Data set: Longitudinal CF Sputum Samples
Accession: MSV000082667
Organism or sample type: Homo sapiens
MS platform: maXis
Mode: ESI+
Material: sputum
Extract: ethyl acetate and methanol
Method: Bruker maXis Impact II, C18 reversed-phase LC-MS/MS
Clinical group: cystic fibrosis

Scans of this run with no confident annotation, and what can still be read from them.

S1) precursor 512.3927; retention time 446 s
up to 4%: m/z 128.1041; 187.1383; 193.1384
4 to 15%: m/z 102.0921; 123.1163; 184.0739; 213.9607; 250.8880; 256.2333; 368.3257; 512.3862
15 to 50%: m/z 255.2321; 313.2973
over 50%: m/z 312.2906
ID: Best ion formula, uncertain: C29H54NO6+. This scan alone may not settle the call.

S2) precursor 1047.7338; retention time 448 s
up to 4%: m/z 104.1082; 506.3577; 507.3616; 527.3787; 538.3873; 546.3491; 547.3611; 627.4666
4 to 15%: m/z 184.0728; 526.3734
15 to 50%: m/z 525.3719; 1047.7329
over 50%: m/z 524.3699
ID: Composition C52H109N2O14P2+; not identified further. Much of the strong signal is not assigned to this ion.

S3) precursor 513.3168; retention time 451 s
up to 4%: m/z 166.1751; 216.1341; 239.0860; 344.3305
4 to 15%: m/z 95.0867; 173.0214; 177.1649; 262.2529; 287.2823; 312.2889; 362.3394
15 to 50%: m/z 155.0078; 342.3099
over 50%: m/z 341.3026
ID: Composition C24H50O9P+; not identified further. This scan alone may not settle the call.

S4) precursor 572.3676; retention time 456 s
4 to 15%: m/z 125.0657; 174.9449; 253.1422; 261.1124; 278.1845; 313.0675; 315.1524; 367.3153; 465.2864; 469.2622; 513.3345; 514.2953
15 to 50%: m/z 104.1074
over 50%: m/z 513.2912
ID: Composition C28H56NNaO7P+; not identified further.

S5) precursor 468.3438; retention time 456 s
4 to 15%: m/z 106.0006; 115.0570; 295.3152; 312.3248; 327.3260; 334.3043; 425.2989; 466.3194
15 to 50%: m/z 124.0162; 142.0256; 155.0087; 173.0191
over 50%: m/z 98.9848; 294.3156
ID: Best ion formula, uncertain: C23H51NO6P+. This scan alone may not settle the call.
Annotated peaks: m/z 327.3260 C21H43O2+; m/z 312.3248 C20H42NO+; m/z 294.3156 C20H40N+; m/z 142.0256 C2H9NO4P+; m/z 124.0162 C2H7NO3P+; m/z 98.9848 H4O4P+

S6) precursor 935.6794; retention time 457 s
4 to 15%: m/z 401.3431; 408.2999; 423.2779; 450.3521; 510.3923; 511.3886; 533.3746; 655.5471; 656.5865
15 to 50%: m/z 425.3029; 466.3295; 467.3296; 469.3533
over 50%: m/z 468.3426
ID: Composition C46H101N2O12P2+; not identified further. This scan alone may not settle the call.
Annotated peaks: m/z 510.3923 C33H52NO3+; m/z 469.3533 C26H50N2O3P+; m/z 468.3426 C23H51NO6P+

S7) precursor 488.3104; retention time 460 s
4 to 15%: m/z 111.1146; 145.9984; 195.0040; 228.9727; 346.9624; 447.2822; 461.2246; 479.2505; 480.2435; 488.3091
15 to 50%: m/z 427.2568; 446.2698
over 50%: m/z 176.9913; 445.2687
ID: C23H48NNaO6P+; most likely C23H48NO6P as [M+Na]+. No structure assigned. This scan alone may not settle the call.
Annotated peaks: m/z 488.3091 C23H48NNaO6P+ (precursor); m/z 447.2822 C21H45NaO6P+; m/z 445.2687 C21H43NaO6P+; m/z 427.2568 C21H41NaO5P+; m/z 176.9913 C3H7NaO5P+

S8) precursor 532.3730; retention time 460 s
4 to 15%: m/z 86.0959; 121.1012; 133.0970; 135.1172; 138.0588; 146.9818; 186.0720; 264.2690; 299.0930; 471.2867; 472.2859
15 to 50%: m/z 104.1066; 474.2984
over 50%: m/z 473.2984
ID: Probably LPC O-18:0, C26H56NO6P, as [M+Na]+.
Annotated peaks: m/z 473.2984 C23H47NaO6P+; m/z 146.9818 C2H5NaO4P+; m/z 135.1172 C10H15+; m/z 121.1012 C9H13+; m/z 104.1066 C5H14NO+; m/z 86.0959 C5H12N+

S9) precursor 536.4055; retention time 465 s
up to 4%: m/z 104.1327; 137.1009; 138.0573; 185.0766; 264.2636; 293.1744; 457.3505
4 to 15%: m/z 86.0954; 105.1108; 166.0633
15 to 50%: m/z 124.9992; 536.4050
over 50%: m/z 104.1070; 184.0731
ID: Tentatively the lipid LPC O-20:1 (C28H58NO6P, [M+H]+).
Annotated peaks: m/z 536.4050 C28H59NO6P+ (precursor); m/z 166.0633 C5H13NO3P+; m/z 124.9992 C2H6O4P+; m/z 104.1070 C5H14NO+; m/z 86.0954 C5H12N+

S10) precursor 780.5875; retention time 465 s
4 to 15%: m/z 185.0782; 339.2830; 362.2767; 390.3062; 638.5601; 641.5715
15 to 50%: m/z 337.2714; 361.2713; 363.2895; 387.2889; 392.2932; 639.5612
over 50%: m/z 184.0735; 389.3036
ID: Best ion formula, uncertain: C45H83NO7P+.
Annotated peaks: m/z 638.5601 C39H77NO3P+; m/z 392.2932 C27H38NO+; m/z 389.3036 C25H41O3+; m/z 387.2889 C25H39O3+; m/z 363.2895 C23H39O3+

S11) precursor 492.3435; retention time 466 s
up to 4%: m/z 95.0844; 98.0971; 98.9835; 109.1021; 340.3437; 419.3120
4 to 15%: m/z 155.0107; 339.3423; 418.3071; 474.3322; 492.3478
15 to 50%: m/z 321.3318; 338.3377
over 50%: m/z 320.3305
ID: Probably LPE O-20:2, C25H50NO6P, as [M+H]+.
Annotated peaks: m/z 492.3478 C25H51NO6P+ (precursor); m/z 474.3322 C25H49NO5P+; m/z 418.3071 C22H45NO4P+; m/z 320.3305 C22H42N+; m/z 155.0107 C3H8O5P+

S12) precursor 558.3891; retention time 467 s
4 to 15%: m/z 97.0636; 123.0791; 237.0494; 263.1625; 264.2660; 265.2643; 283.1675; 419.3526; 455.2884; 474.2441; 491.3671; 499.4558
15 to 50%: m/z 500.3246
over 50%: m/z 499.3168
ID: Best ion formula, uncertain: C28H58NNaO6P+. This scan alone may not settle the call.

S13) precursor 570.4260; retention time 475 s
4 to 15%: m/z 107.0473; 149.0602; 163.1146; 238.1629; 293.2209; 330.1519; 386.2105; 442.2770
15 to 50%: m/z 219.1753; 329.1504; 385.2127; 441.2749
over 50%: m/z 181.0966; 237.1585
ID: Best ion formula, uncertain: C34H56N3O4+. This ion alone may not settle the call.
Annotated peaks: m/z 441.2749 C26H37N2O4+; m/z 293.2209 C17H29N2O2+; m/z 237.1585 C13H21N2O2+; m/z 181.0966 C9H13N2O2+; m/z 149.0602 C9H9O2+; m/z 107.0473 C5H5N3+•

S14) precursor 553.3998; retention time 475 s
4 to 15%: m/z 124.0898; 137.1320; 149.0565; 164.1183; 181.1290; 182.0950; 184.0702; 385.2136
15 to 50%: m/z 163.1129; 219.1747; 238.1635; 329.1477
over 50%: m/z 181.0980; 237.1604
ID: Best ion formula, uncertain: C34H53N2O4+.

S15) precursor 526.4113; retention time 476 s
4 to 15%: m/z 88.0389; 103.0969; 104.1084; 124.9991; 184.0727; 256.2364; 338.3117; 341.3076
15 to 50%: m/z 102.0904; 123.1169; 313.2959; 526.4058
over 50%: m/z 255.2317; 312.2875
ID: Low-mass fragments fit 123.1169 C9H15+, 88.0389 C3H6NO2+.

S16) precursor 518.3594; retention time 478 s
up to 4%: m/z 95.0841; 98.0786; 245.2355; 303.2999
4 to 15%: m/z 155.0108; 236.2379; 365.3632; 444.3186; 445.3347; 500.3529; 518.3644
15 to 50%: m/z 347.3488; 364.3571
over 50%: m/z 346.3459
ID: Best ion formula, uncertain: C27H53NO6P+. This scan alone may not settle the call.
Annotated peaks: m/z 518.3644 C27H53NO6P+ (precursor); m/z 364.3571 C24H46NO+; m/z 346.3459 C24H44N+; m/z 155.0108 C3H8O5P+

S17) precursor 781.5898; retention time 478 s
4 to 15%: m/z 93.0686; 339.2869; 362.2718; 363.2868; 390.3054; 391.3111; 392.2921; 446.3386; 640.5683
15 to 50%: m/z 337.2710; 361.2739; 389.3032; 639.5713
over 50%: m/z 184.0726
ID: Best ion formula, uncertain: C45H83NO7P+. What was isolated is the M+1 isotope of that ion.

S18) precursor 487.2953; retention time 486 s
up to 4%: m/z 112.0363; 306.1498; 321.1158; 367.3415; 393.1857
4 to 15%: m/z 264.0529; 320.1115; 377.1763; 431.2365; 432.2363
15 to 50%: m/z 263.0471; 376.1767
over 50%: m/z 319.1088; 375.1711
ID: [M+H]+ of C29H43O4P; best candidate, uncertain: CC(C)(C)c1cc2c(c(C(C)(C)C)c1)OP(=O)(O)Oc1c(cc(C(C)(C)C)cc1C(C)(C)C)C2. This scan alone may not settle the call.
Annotated peaks: m/z 375.1711 C21H28O4P+; m/z 319.1088 C17H20O4P+; m/z 263.0471 C13H12O4P+
Possible structures for C29H43O4P [M+H]+ (probability): CC(C)(C)c1cc2c(c(C(C)(C)C)c1)OP(=O)(O)Oc1c(cc(C(C)(C)C)cc1C(C)(C)C)C2 0.53; other 0.47

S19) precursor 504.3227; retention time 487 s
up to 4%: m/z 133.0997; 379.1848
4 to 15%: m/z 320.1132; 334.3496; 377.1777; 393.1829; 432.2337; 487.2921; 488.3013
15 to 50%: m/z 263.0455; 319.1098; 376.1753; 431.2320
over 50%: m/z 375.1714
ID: Best ion formula, uncertain: C29H47NO4P+. This ion alone may not settle the call.
Annotated peaks: m/z 375.1714 C21H28O4P+; m/z 263.0455 C13H12O4P+

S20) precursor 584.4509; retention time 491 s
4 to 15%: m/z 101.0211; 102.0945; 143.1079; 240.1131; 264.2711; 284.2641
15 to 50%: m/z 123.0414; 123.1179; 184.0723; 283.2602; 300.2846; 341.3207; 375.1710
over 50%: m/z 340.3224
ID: Composition C33H62NO7+; not identified further. This scan alone may not settle the call.

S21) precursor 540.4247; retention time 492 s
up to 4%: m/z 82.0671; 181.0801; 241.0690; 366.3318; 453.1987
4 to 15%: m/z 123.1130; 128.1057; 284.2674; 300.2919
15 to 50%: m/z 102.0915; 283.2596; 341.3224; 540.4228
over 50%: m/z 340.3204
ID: Best ion formula, uncertain: C31H58NO6+. This scan alone may not settle the call.
Annotated peaks: m/z 540.4228 C31H58NO6+ (precursor); m/z 340.3204 C21H42NO2+; m/z 128.1057 C7H14NO+; m/z 102.0915 C5H12NO+

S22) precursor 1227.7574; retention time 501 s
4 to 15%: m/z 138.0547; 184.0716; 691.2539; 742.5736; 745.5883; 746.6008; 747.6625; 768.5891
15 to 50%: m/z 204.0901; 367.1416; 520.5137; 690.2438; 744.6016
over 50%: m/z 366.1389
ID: [M+H]+ of C60H110N2O23; a weak lead is CCCCCCCCCCCCCC=CC(O)C(COC1OC(CO)C(OC2OC(CO)C(OC3OC(CO)C(O)C(O)C3NC(C)=O)C(OC3OC(CO)C(O)C(O)C3O)C2O)C(O)C1O)NC(=O)CCCCCCCCCCCCCCC or something close to it. This scan alone may not settle the call.
Annotated peaks: m/z 744.6016 C45H80N2O6+•; m/z 366.1389 C14H24NO10+; m/z 138.0547 C7H8NO2+

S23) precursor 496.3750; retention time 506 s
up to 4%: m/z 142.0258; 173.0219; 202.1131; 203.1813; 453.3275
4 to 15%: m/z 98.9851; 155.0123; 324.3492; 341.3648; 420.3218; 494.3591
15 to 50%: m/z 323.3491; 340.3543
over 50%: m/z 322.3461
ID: Tentatively the lipid LPC O-17:0 (C25H54NO6P, [M+H]+). This scan alone may not settle the call.
Annotated peaks: m/z 420.3218 C22H47NO4P+; m/z 322.3461 C22H44N+

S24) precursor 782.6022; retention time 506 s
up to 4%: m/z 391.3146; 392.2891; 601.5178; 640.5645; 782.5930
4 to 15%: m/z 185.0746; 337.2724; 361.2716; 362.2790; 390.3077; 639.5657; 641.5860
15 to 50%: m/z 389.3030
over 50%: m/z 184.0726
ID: Best ion formula, uncertain: C45H85NO7P+.
Annotated peaks: m/z 641.5860 C43H77O3+; m/z 389.3030 C25H41O3+; m/z 337.2724 C21H37O3+

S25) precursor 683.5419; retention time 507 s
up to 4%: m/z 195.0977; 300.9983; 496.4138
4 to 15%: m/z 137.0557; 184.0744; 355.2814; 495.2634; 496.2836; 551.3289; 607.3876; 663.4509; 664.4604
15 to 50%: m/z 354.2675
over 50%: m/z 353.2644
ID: Composition C38H76NaO8+; not identified further. This scan alone may not settle the call.
Annotated peaks: m/z 355.2814 C19H40NaO4+; m/z 353.2644 C19H38NaO4+

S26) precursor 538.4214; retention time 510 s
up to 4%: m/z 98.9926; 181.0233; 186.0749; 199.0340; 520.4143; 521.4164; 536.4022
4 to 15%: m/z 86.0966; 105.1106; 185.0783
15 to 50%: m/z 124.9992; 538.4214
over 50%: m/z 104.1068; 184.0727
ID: Tentatively the lipid LPC O-20:0 (C28H60NO6P, [M+H]+).
Annotated peaks: m/z 538.4214 C28H61NO6P+ (precursor); m/z 124.9992 C2H6O4P+; m/z 104.1068 C5H14NO+; m/z 86.0966 C5H12N+

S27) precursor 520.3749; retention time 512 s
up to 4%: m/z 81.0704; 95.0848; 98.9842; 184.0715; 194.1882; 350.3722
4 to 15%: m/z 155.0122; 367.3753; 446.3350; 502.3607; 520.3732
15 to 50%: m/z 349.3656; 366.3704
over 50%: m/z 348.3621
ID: Probably LPE O-22:2, C27H54NO6P, as [M+H]+.
Annotated peaks: m/z 520.3732 C27H55NO6P+ (precursor); m/z 348.3621 C24H46N+

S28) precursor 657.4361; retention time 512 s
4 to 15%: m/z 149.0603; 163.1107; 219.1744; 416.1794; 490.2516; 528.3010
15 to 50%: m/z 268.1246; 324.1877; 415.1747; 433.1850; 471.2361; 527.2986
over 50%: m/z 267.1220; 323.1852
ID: [M+H]+ of C39H60O8; a weak lead is CC(C)(C)c1cc(CCC(=O)OCC(CO)(CO)COC(=O)CCc2cc(C(C)(C)C)c(O)c(C(C)(C)C)c2)cc(C(C)(C)C)c1O or something close to it.
Annotated peaks: m/z 527.2986 C31H43O7+; m/z 471.2361 C27H35O7+; m/z 433.1850 C23H29O8+; m/z 415.1747 C23H27O7+; m/z 323.1852 C18H27O5+; m/z 267.1220 C14H19O5+; m/z 219.1744 C15H23O+; m/z 163.1107 C11H15O+; m/z 149.0603 C9H9O2+
Possible structures for C39H60O8 [M+H]+ (probability): CC(C)(C)c1cc(CCC(=O)OCC(CO)(CO)COC(=O)CCc2cc(C(C)(C)C)c(O)c(C(C)(C)C)c2)cc(C(C)(C)C)c1O 0.49; CC(C)(C)c1cc(CCC(=O)OCC(C)(COC(=O)CCc2cc(C(C)(C)C)c(O)c(C(C)(C)C)c2)C(O)O)cc(C(C)(C)C)c1O 0.07; other 0.44

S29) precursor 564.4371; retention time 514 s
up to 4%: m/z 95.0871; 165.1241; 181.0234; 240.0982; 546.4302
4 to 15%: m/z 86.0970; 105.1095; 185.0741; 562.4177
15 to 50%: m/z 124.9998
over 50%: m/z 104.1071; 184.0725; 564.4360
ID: Tentatively the lipid LPC O-22:1 (C30H62NO6P, [M+H]+).
Annotated peaks: m/z 564.4360 C30H63NO6P+ (precursor); m/z 124.9998 C2H6O4P+; m/z 104.1071 C5H14NO+; m/z 86.0970 C5H12N+
